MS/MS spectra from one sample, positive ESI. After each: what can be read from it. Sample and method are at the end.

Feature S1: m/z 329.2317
strong (>30%): 149.059 [C9H9O2+] 293.213 [C18H29O3+ (loss of 2 H2O)] 311.223 [C18H31O4+ (loss of H2O)]
medium (5-30%): 95.047 99.080 [C6H11O+] 105.034 [C7H5O+] 107.088 139.111 [C9H15O+] 157.123 [C9H17O2+] 165.127 [C11H17O+] 189.111 [C9H17O4+] 193.122 211.133 [C12H19O3+] 277.215
What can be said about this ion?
Ion formula probably C18H33O5+. It comes off at 270 s.

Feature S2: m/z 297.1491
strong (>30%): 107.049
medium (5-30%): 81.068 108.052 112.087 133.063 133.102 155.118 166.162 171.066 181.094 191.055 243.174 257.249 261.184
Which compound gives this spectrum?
C19H21O3+; most likely C19H20O3 as [M+H]+. No structure assigned. Some main peaks are unassigned, so the spectrum may be mixed. It comes off at 271 s.

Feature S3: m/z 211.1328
strong (>30%): 105.033 [C7H5O+] 149.060 [C9H9O2+ (loss of C3H10O)]
medium (5-30%): 89.061 106.037 150.062 167.103 211.131 [precursor]
weak (<5%): 109.067 109.103 123.041 149.129 175.115 192.112 193.118
What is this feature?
Ion formula C12H19O3+; adduct and structure open. This scan alone may not settle the call. It comes off at 274 s.

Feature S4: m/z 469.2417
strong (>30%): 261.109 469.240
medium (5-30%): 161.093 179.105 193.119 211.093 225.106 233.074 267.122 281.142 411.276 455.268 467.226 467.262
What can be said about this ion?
Ion formula probably C22H38NaO9+. Another ion of the same compound would help confirm this. It comes off at 276 s.

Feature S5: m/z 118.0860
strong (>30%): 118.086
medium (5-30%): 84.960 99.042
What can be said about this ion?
Ion formula probably C5H12NO2+. This scan alone may not settle the call. It comes off at 277 s.

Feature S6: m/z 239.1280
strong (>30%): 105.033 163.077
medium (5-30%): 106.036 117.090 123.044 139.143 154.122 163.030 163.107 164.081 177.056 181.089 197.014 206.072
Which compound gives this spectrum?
Ion formula C13H19O4+; adduct and structure open. This scan alone may not settle the call. It comes off at 280 s.

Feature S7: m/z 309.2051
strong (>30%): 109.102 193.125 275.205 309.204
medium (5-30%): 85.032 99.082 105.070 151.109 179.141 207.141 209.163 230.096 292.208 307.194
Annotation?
Ion formula probably C18H29O4+. This scan alone may not settle the call. Some main peaks are unassigned, so the spectrum may be mixed. It comes off at 281 s.

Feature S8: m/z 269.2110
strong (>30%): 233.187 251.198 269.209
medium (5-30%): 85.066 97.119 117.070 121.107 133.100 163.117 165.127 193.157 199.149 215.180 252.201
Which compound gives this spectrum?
Ion formula probably C16H29O3+. Some main peaks are unassigned, so the spectrum may be mixed. It comes off at 282 s.

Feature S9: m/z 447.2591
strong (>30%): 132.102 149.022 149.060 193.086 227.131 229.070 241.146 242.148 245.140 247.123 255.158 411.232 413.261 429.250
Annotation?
Ion formula probably C22H39O9+. This scan alone may not settle the call. It comes off at 282 s.

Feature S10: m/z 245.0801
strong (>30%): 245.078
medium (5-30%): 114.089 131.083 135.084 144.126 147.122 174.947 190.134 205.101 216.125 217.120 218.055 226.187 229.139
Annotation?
Ion formula probably C12H14NaO4+. This scan alone may not settle the call. Some main peaks are unassigned, so the spectrum may be mixed. It comes off at 285 s.

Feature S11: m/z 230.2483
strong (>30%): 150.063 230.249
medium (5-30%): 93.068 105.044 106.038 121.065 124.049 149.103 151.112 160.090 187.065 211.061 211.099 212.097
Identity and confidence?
Ion formula probably C14H32NO+. It comes off at 287 s.

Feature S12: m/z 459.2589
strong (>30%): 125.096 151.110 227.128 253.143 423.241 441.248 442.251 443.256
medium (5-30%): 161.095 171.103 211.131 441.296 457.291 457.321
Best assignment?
Neutral losses: H2O to 441.248. Formula candidates: C21H40NaO9+ (60% of fragment height). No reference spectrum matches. It comes off at 289 s.

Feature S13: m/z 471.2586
strong (>30%): 227.128 [C12H19O4+] 261.110
medium (5-30%): 125.094 133.100 163.113 [C11H15O+] 181.122 [C11H17O2+] 228.131 233.079 245.140 [C12H21O5+] 261.149 [C16H21O3+] 283.151 435.275 453.247 [C24H37O8+ (loss of H2O)] 454.258 [C24H38O8+•]
Best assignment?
Ion formula probably C24H39O9+. It comes off at 290 s.

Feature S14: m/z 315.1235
strong (>30%): 149.060 [C9H9O2+]
medium (5-30%): 105.033 [C7H5O+] 150.062 277.221 279.198 280.265 298.279
weak (<5%): 79.051 106.036 157.086 [C8H13O3+] 238.254 250.251 279.164 297.201
Best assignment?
[M+H]+ of C18H18O5; a weak lead is Diethylene glycol dibenzoate, O=C(OCCOCCOC(=O)c1ccccc1)c1ccccc1 or something close to it. It comes off at 293 s.
Possible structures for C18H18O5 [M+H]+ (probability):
- Diethylene glycol dibenzoate, O=C(OCCOCCOC(=O)c1ccccc1)c1ccccc1: 0.43
- other: 0.57

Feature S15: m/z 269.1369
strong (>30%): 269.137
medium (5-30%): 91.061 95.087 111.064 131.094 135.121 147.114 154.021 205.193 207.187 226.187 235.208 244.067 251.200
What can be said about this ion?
Ion formula probably C12H22NaO5+. Another ion of the same compound would help confirm this. It comes off at 294 s.

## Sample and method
Species: Homo sapiens
Instrument: maXis
Preparation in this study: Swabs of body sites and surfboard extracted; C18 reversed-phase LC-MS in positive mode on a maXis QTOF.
Sample metadata: method: C18 reversed phase, positive mode, maXis; material: skin swab: Foot
Project: Surferbiome Ireland
